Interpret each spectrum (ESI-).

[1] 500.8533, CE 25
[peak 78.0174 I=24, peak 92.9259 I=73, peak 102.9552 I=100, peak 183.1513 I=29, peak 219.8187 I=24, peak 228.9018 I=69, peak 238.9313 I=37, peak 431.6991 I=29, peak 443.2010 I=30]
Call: Likely inorganic or metal-containing ion. Retention 983 s.

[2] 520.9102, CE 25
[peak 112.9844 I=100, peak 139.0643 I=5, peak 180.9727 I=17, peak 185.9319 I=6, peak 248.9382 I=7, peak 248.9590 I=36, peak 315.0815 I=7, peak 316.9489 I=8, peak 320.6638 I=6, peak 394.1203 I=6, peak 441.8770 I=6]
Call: Likely inorganic or metal-containing ion. Retention 984 s.

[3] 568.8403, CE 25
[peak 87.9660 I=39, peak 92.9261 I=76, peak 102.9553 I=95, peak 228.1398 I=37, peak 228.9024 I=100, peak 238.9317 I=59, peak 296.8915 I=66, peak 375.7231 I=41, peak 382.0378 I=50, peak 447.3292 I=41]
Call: Likely inorganic or metal-containing ion. Retention 984 s.

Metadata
Mass spectrometer: Thermo Q Exactive Orbitrap
Method: negative ion mode
Run type: pooled QC
This injection: chromatography: Reversed phase; ACQUITY UPLC CSH C18 (150 x 2.1mm,1.7um); material: Renal cancer cells (RCC4); sample source: Renal cancer cells (RCC4) Factor Value[Ion
Title: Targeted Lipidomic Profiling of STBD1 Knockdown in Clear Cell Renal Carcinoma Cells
